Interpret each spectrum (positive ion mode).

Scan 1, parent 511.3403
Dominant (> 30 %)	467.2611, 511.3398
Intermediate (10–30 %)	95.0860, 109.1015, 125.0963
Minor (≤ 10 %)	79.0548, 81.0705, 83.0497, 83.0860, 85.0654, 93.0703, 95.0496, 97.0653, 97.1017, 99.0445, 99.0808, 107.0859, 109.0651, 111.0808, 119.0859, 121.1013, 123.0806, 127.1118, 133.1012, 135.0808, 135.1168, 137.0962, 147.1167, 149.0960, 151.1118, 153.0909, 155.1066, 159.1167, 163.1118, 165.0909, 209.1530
Ion formula probably C30H48NaO5+. Observed at 5.1 min.
Assigned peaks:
  m/z 79.0548 C6H7+
  m/z 81.0705 C6H9+
  m/z 83.0497 C5H7O+
  m/z 83.0860 C6H11+
  m/z 85.0654 C5H9O+
  m/z 93.0703 C7H9+
  m/z 95.0496 C6H7O+
  m/z 95.0860 C7H11+
  m/z 97.0653 C6H9O+
  m/z 97.1017 C7H13+
  m/z 99.0445 C5H7O2+
  m/z 99.0808 C6H11O+
  m/z 107.0859 C8H11+
  m/z 109.0651 C7H9O+
  m/z 109.1015 C8H13+
  m/z 111.0808 C7H11O+
  m/z 119.0859 C9H11+
  m/z 121.1013 C9H13+
  m/z 127.1118 C8H15O+
  m/z 133.1012 C10H13+
  m/z 135.1168 C10H15+
  m/z 137.0962 C9H13O+
  m/z 147.1167 C11H15+
  m/z 149.0960 C10H13O+
  m/z 151.1118 C10H15O+
  m/z 153.0909 C9H13O2+
  m/z 155.1066 C9H15O2+
  m/z 159.1167 C12H15+
  m/z 163.1118 C11H15O+
  m/z 165.0909 C10H13O2+
  m/z 209.1530 C13H21O2+
  m/z 511.3398 C30H48NaO5+ precursor

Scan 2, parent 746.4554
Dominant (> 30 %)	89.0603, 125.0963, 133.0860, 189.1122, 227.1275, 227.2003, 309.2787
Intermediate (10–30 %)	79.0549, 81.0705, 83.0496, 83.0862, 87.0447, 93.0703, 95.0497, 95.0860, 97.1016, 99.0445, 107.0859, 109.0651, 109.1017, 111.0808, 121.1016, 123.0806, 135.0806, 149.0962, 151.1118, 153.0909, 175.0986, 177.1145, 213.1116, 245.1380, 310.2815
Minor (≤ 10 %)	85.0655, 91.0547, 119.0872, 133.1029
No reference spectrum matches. Ranked ion formulas (unconfirmed): C34H68NO16+, score 0.11. By mass alone: 151.1118 C10H15O+, 149.0962 C10H13O+, 133.0860 C6H13O3+, 121.1016 C9H13+, 111.0808 C7H11O+, 109.1017 C8H13+, 109.0651 C7H9O+, 107.0859 C8H11+, 99.0445 C5H7O2+, 97.1016 C7H13+, 95.0860 C7H11+, 95.0497 C6H7O+, 93.0703 C7H9+, 91.0547 C7H7+, 89.0603 C4H9O2+, 87.0447 C4H7O2+, 85.0655 C5H9O+, 83.0862 C6H11+, 83.0496 C5H7O+, 81.0705 C6H9+, 79.0549 C6H7+. Commonly read as 133.0860 (polyethylene glycol unit), 89.0603 (polyethylene glycol unit), though other structures fit. Observed at 5.1 min.

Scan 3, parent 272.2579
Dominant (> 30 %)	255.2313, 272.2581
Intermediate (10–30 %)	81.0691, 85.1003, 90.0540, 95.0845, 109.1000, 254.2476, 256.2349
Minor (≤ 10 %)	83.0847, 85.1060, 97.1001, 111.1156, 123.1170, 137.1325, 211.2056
Ion formula probably C16H34NO2+. This scan alone may not settle the call. Observed at 5.3 min.
Assigned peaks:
  m/z 81.0691 C6H9+
  m/z 83.0847 C6H11+
  m/z 85.1003 C6H13+
  m/z 123.1170 C9H15+
  m/z 211.2056 C14H27O+ loss of C2H7NO
  m/z 254.2476 C16H32NO+ loss of H2O
  m/z 255.2313 C16H31O2+ loss of NH3
  m/z 272.2581 C16H34NO2+ precursor

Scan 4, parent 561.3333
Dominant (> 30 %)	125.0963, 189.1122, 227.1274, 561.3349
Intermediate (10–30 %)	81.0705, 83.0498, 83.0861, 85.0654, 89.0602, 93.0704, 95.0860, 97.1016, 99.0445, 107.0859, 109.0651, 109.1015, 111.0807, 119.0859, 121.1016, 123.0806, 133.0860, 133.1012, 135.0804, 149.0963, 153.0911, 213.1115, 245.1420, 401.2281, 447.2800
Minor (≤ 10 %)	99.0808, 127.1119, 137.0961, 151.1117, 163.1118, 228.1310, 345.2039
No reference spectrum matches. No formula scored well. By mass alone: 163.1118 C11H15O+, 151.1117 C10H15O+, 149.0963 C10H13O+, 137.0961 C9H13O+, 133.1012 C10H13+, 133.0860 C6H13O3+, 127.1119 C8H15O+, 121.1016 C9H13+, 119.0859 C9H11+, 111.0807 C7H11O+, 109.1015 C8H13+, 109.0651 C7H9O+, 107.0859 C8H11+, 99.0808 C6H11O+, 99.0445 C5H7O2+, 97.1016 C7H13+, 95.0860 C7H11+, 93.0704 C7H9+, 89.0602 C4H9O2+, 85.0654 C5H9O+, 83.0861 C6H11+, 83.0498 C5H7O+, 81.0705 C6H9+. Commonly read as 133.0860 (polyethylene glycol unit), 89.0602 (polyethylene glycol unit), though other structures fit. Observed at 5.1 min.

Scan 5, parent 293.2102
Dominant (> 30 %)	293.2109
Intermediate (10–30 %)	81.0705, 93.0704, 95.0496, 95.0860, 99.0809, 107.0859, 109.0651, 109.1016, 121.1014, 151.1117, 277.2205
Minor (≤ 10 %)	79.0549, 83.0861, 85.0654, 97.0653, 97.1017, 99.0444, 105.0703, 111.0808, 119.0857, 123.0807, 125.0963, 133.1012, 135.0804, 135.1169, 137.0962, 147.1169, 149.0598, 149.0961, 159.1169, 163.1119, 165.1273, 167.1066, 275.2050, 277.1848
The ion is C18H29O3+. Observed at 5.1 min.
Assigned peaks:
  m/z 79.0549 C6H7+
  m/z 81.0705 C6H9+
  m/z 83.0861 C6H11+
  m/z 85.0654 C5H9O+
  m/z 93.0704 C7H9+
  m/z 95.0496 C6H7O+
  m/z 95.0860 C7H11+
  m/z 97.0653 C6H9O+
  m/z 97.1017 C7H13+
  m/z 99.0444 C5H7O2+
  m/z 99.0809 C6H11O+
  m/z 105.0703 C8H9+
  m/z 107.0859 C8H11+
  m/z 109.0651 C7H9O+
  m/z 109.1016 C8H13+
  m/z 111.0808 C7H11O+
  m/z 119.0857 C9H11+
  m/z 121.1014 C9H13+
  m/z 133.1012 C10H13+
  m/z 135.1169 C10H15+
  m/z 137.0962 C9H13O+
  m/z 147.1169 C11H15+
  m/z 149.0598 C9H9O2+
  m/z 149.0961 C10H13O+
  m/z 151.1117 C10H15O+
  m/z 159.1169 C12H15+
  m/z 163.1119 C11H15O+
  m/z 165.1273 C11H17O+
  m/z 167.1066 C10H15O2+
  m/z 293.2109 C18H29O3+ precursor

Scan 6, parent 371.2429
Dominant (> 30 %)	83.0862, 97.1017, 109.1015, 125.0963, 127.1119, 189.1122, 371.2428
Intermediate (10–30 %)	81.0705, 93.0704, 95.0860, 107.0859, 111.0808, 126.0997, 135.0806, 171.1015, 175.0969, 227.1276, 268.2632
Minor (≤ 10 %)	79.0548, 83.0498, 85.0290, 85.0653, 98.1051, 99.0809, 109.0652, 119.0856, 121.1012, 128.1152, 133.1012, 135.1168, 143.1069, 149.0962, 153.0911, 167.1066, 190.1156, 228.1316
C20H35O6+; most likely C20H34O6 as [M+H]+. No structure assigned. Observed at 5.1 min.
Assigned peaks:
  m/z 79.0548 C6H7+
  m/z 81.0705 C6H9+
  m/z 83.0498 C5H7O+
  m/z 83.0862 C6H11+
  m/z 85.0290 C4H5O2+
  m/z 85.0653 C5H9O+
  m/z 93.0704 C7H9+
  m/z 95.0860 C7H11+
  m/z 97.1017 C7H13+
  m/z 99.0809 C6H11O+
  m/z 107.0859 C8H11+
  m/z 109.0652 C7H9O+
  m/z 109.1015 C8H13+
  m/z 111.0808 C7H11O+
  m/z 119.0856 C9H11+
  m/z 121.1012 C9H13+
  m/z 127.1119 C8H15O+
  m/z 133.1012 C10H13+
  m/z 135.1168 C10H15+
  m/z 143.1069 C8H15O2+
  m/z 149.0962 C10H13O+
  m/z 153.0911 C9H13O2+
  m/z 167.1066 C10H15O2+
  m/z 171.1015 C9H15O3+
  m/z 175.0969 C8H15O4+
  m/z 189.1122 C9H17O4+
  m/z 227.1276 C12H19O4+
  m/z 371.2428 C20H35O6+ precursor

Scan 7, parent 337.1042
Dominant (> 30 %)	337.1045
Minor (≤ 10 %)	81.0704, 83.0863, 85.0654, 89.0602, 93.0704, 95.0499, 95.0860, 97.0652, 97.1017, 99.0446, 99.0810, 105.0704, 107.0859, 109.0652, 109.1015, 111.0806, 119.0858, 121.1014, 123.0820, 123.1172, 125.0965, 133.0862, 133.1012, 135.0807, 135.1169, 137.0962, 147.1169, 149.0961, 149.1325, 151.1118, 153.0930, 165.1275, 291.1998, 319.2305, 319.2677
C18H18NaO5+; most likely C18H18O5 as [M+Na]+. No structure assigned. Observed at 5.2 min.
Assigned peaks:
  m/z 81.0704 C6H9+
  m/z 83.0863 C6H11+
  m/z 85.0654 C5H9O+
  m/z 93.0704 C7H9+
  m/z 95.0499 C6H7O+
  m/z 95.0860 C7H11+
  m/z 97.0652 C6H9O+
  m/z 97.1017 C7H13+
  m/z 99.0446 C5H7O2+
  m/z 99.0810 C6H11O+
  m/z 105.0704 C8H9+
  m/z 107.0859 C8H11+
  m/z 109.0652 C7H9O+
  m/z 109.1015 C8H13+
  m/z 111.0806 C7H11O+
  m/z 119.0858 C9H11+
  m/z 121.1014 C9H13+
  m/z 133.1012 C10H13+
  m/z 135.1169 C10H15+
  m/z 137.0962 C9H13O+
  m/z 147.1169 C11H15+
  m/z 149.0961 C10H13O+
  m/z 151.1118 C10H15O+
  m/z 337.1045 C18H18NaO5+ precursor

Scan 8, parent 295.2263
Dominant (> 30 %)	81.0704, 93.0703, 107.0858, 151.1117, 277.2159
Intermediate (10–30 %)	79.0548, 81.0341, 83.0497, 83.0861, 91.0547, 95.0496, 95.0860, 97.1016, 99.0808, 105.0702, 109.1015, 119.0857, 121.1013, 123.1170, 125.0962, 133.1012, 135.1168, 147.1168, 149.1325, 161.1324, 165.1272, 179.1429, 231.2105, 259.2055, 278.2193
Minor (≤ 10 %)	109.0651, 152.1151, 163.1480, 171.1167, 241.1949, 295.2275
A weak lead: FA 18:3;O, C18H30O3, [M+H]+. Observed at 5.3 min.
Assigned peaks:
  m/z 79.0548 C6H7+
  m/z 81.0341 C5H5O+
  m/z 81.0704 C6H9+
  m/z 83.0497 C5H7O+
  m/z 83.0861 C6H11+
  m/z 91.0547 C7H7+
  m/z 93.0703 C7H9+
  m/z 95.0496 C6H7O+
  m/z 95.0860 C7H11+
  m/z 97.1016 C7H13+
  m/z 99.0808 C6H11O+
  m/z 105.0702 C8H9+
  m/z 107.0858 C8H11+
  m/z 109.0651 C7H9O+
  m/z 109.1015 C8H13+
  m/z 119.0857 C9H11+
  m/z 121.1013 C9H13+
  m/z 123.1170 C9H15+
  m/z 133.1012 C10H13+
  m/z 135.1168 C10H15+
  m/z 147.1168 C11H15+
  m/z 149.1325 C11H17+
  m/z 151.1117 C10H15O+
  m/z 161.1324 C12H17+
  m/z 163.1480 C12H19+
  m/z 165.1272 C11H17O+
  m/z 179.1429 C12H19O+
  m/z 231.2105 C17H27+ loss of CH2O2 + H2O
  m/z 241.1949 C18H25+ loss of 3 H2O
  m/z 259.2055 C18H27O+ loss of 2 H2O
  m/z 277.2159 C18H29O2+ loss of H2O
  m/z 295.2275 C18H31O3+ precursor

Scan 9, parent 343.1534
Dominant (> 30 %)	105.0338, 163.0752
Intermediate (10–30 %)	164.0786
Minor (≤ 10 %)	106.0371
Tentatively Di(propylene glycol) dibenzoate, CC(COCC(C)OC(=O)c1ccccc1)OC(=O)c1ccccc1 (C20H22O5, [M+H]+). Observed at 5.3 min.
Assigned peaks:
  m/z 105.0338 C7H5O+
  m/z 163.0752 C10H11O2+
Chance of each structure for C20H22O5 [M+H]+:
  Di(propylene glycol) dibenzoate, CC(COCC(C)OC(=O)c1ccccc1)OC(=O)c1ccccc1 (0.61)
  2-(2-benzoyloxypropoxy)propyl benzoate, CC(COC(=O)c1ccccc1)OCC(C)OC(=O)c1ccccc1 (0.11)
  3-(3-benzoyloxypropoxy)propyl benzoate, O=C(OCCCOCCCOC(=O)c1ccccc1)c1ccccc1 (0.10)
  2-(1-benzoyloxypropan-2-yloxy)propyl benzoate, CC(COC(=O)c1ccccc1)OC(C)COC(=O)c1ccccc1 (0.09)
  other (0.09)

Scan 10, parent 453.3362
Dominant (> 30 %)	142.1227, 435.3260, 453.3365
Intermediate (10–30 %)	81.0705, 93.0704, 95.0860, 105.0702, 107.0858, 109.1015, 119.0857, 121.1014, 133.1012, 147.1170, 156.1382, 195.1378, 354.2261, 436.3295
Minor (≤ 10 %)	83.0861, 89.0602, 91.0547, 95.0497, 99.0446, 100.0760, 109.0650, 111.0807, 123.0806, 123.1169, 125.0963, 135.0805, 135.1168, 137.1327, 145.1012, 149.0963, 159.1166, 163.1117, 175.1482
The ion is C30H45O3+. Observed at 5.1 min.
Assigned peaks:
  m/z 81.0705 C6H9+
  m/z 83.0861 C6H11+
  m/z 91.0547 C7H7+
  m/z 93.0704 C7H9+
  m/z 95.0497 C6H7O+
  m/z 95.0860 C7H11+
  m/z 99.0446 C5H7O2+
  m/z 105.0702 C8H9+
  m/z 107.0858 C8H11+
  m/z 109.0650 C7H9O+
  m/z 109.1015 C8H13+
  m/z 111.0807 C7H11O+
  m/z 119.0857 C9H11+
  m/z 121.1014 C9H13+
  m/z 123.1169 C9H15+
  m/z 133.1012 C10H13+
  m/z 135.1168 C10H15+
  m/z 137.1327 C10H17+
  m/z 145.1012 C11H13+
  m/z 147.1170 C11H15+
  m/z 149.0963 C10H13O+
  m/z 159.1166 C12H15+
  m/z 163.1117 C11H15O+
  m/z 175.1482 C13H19+
  m/z 195.1378 C12H19O2+
  m/z 435.3260 C30H43O2+ loss of H2O
  m/z 453.3365 C30H45O3+ precursor

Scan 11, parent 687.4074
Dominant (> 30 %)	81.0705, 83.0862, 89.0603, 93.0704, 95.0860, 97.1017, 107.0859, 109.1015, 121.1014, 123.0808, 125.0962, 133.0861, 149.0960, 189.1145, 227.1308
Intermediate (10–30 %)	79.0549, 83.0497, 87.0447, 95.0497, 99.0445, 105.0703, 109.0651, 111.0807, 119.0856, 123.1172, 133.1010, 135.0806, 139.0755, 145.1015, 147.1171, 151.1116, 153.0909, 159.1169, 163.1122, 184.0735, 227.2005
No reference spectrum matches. No formula scored well. By mass alone: 163.1122 C11H15O+, 159.1169 C12H15+, 147.1171 C11H15+, 145.1015 C11H13+, 133.1010 C10H13+, 133.0861 C6H13O3+, 123.1172 C9H15+, 121.1014 C9H13+, 119.0856 C9H11+, 111.0807 C7H11O+, 109.1015 C8H13+, 109.0651 C7H9O+, 107.0859 C8H11+, 105.0703 C8H9+, 99.0445 C5H7O2+, 97.1017 C7H13+, 95.0860 C7H11+, 95.0497 C6H7O+, 93.0704 C7H9+, 89.0603 C4H9O2+, 87.0447 C4H7O2+, 83.0862 C6H11+, 83.0497 C5H7O+, 81.0705 C6H9+, 79.0549 C6H7+. Commonly read as 133.0861 (polyethylene glycol unit), 89.0603 (polyethylene glycol unit), though other structures fit. Observed at 5.1 min.

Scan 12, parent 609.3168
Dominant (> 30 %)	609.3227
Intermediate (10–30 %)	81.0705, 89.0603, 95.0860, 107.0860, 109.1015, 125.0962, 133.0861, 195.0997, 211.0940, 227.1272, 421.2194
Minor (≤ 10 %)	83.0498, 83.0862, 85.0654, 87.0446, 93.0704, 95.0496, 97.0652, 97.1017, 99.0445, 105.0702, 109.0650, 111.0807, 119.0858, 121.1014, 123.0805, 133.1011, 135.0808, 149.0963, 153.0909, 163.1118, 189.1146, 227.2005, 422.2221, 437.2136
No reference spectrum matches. No formula scored well. By mass alone: 163.1118 C11H15O+, 149.0963 C10H13O+, 133.1011 C10H13+, 133.0861 C6H13O3+, 121.1014 C9H13+, 119.0858 C9H11+, 111.0807 C7H11O+, 109.1015 C8H13+, 109.0650 C7H9O+, 107.0860 C8H11+, 105.0702 C8H9+, 99.0445 C5H7O2+, 97.1017 C7H13+, 97.0652 C6H9O+, 95.0860 C7H11+, 95.0496 C6H7O+, 93.0704 C7H9+, 89.0603 C4H9O2+, 87.0446 C4H7O2+, 85.0654 C5H9O+, 83.0862 C6H11+, 83.0498 C5H7O+, 81.0705 C6H9+. Commonly read as 133.0861 (polyethylene glycol unit), 89.0603 (polyethylene glycol unit), though other structures fit. Observed at 5.1 min.

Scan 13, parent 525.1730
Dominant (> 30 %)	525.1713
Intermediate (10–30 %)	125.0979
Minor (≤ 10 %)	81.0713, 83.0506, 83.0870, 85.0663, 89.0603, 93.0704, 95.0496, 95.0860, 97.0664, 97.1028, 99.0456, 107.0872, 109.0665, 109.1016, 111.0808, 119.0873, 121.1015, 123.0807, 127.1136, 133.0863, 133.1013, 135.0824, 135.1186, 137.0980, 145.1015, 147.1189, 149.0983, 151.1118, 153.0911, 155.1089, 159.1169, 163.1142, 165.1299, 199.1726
The ion is C26H30NaO10+. Another ion of the same compound would help confirm this. Observed at 5.1 min.

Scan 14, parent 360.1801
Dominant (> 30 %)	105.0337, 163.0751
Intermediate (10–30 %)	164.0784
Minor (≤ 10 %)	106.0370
Tentatively Di(propylene glycol) dibenzoate, CC(COCC(C)OC(=O)c1ccccc1)OC(=O)c1ccccc1 (C20H22O5, [M+NH4]+). Likely class: Benzene and substituted derivatives. Observed at 5.3 min.
Assigned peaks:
  m/z 105.0337 C7H5O+
  m/z 163.0751 C10H11O2+
Chance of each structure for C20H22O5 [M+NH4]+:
  Di(propylene glycol) dibenzoate, CC(COCC(C)OC(=O)c1ccccc1)OC(=O)c1ccccc1 (0.63)
  2-(2-benzoyloxypropoxy)propyl benzoate, CC(COC(=O)c1ccccc1)OCC(C)OC(=O)c1ccccc1 (0.14)
  2-(1-benzoyloxypropan-2-yloxy)propyl benzoate, CC(COC(=O)c1ccccc1)OC(C)COC(=O)c1ccccc1 (0.06)
  3-(3-benzoyloxypropoxy)propyl benzoate, O=C(OCCCOCCCOC(=O)c1ccccc1)c1ccccc1 (0.04)
  other (0.13)

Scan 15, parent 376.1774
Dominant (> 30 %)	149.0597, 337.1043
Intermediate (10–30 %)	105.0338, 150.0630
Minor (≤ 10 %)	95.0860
[M+NH4]+ of C20H22O6, probably Triethylene glycol dibenzoate, O=C(OCCOCCOCCOC(=O)c1ccccc1)c1ccccc1. Observed at 5.1 min.
Assigned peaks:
  m/z 105.0338 C7H5O+ benzoyl
  m/z 149.0597 C9H9O2+ (*CCOC(=O)c1ccccc1)
Chance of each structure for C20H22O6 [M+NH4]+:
  Triethylene glycol dibenzoate, O=C(OCCOCCOCCOC(=O)c1ccccc1)c1ccccc1 (0.88)
  other (0.12)

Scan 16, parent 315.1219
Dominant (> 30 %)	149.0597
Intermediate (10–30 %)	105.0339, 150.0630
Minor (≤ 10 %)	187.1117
Likely Diethylene glycol dibenzoate, O=C(OCCOCCOC(=O)c1ccccc1)c1ccccc1 or a close isomer (C18H18O5, [M+H]+). Observed at 5.2 min.
Assigned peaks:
  m/z 105.0339 C7H5O+
  m/z 149.0597 C9H9O2+
Chance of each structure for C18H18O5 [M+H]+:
  Diethylene glycol dibenzoate, O=C(OCCOCCOC(=O)c1ccccc1)c1ccccc1 (0.42)
  other (0.58)

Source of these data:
Listed for the study as a whole: Homo sapiens, environmental samples
Mass spectrometer: Orbitrap (Q-Exactive)
Study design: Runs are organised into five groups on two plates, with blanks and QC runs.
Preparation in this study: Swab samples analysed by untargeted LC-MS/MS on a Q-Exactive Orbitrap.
This injection: material: swab
